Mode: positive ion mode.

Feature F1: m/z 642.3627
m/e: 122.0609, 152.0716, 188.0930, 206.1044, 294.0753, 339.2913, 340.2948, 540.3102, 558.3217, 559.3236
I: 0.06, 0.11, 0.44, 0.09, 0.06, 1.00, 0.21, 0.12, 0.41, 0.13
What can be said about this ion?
Low-mass fragments fit 152.0716 C8H10NO2+, 122.0609 C7H8NO+. No formula scored well. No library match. Elutes at 7.0 min.

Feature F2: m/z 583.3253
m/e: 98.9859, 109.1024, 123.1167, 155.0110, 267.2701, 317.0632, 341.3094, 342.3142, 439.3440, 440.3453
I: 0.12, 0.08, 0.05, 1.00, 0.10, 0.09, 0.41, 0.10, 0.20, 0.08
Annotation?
Probably LPI 18:0, C27H53O12P, as [M+H-H2O]+. Estimated probability 0.77. Elutes at 7.4 min.
Fragment ions: 439.3440 C26H47O5+ | 267.2701 C18H35O+ | 155.0110 C3H8O5P+ | 123.1167 C9H15+ | 109.1024 C8H13+

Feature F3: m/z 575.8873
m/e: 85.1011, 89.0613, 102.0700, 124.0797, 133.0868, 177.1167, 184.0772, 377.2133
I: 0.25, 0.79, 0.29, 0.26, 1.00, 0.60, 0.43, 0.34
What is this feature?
Low-mass fragments fit 133.0868 C6H13O3+, 85.1011 C6H13+. No formula scored well. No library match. Elutes at 7.7 min.

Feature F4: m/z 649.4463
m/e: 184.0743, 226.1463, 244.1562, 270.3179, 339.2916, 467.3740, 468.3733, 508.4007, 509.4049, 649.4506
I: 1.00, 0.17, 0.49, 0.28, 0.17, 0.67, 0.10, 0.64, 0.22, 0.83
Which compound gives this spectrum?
No formula scored well. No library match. Elutes at 7.8 min.

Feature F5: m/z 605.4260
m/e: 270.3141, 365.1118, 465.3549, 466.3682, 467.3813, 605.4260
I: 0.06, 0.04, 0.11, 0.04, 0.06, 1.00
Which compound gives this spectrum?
Ion formula probably C30H62NaO10+. This ion alone may not settle the call. Elutes at 7.9 min.

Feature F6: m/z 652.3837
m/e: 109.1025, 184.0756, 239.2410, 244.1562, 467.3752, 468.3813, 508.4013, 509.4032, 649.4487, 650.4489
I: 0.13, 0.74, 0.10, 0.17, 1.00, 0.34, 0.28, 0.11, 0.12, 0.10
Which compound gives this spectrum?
A weak lead: PS 25:1;O, C31H58NO11P, [M+H]+. Estimated probability 0.56. Elutes at 7.9 min.
Fragment ions: 508.4013 C30H54NO5+ | 467.3752 C28H51O5+ | 244.1562 C12H22NO4+ | 109.1025 C8H13+

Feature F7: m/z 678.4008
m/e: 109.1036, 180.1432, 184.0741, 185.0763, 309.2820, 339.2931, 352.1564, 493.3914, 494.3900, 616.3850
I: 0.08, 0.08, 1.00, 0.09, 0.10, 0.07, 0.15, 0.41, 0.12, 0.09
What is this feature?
A weak lead: PS 27:2;O, C33H60NO11P, [M+H]+. Estimated probability 0.70. Elutes at 7.9 min.
Fragment ions: 494.3900 C30H55O3P+• | 493.3914 C30H53O5+ | 352.1564 C21H22NO4+ | 339.2931 C21H39O3+ | 309.2820 C20H37O2+ | 184.0741 C5H15NO4P+

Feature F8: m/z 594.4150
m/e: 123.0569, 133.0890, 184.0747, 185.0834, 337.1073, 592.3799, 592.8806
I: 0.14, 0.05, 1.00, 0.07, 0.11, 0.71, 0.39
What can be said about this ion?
Likely formula C30H60NO8P ([M+H]+, ion C30H61NO8P+). Elutes at 8.3 min.

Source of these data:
Source given for the study: food metagenome
Mass spectrometer: maXis
Preparation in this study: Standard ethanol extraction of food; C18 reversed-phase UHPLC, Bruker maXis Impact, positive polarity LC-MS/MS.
Study design: Untargeted LC-MS/MS metabolomics of a plate of diverse complex food samples from the Global FoodOmics project. Each run is a different food item extracted with ethanol; no treatment comparison is designed.
Method: C18 RP-UHPLC, positive polarity, maXis Impact
Extract: ethanol
Food item: butter
Material: food
Data set: GFOP - Food - Plate9 complex
Keywords: Global FoodOmics, GFOP, food, complex, metabolome, microbiome
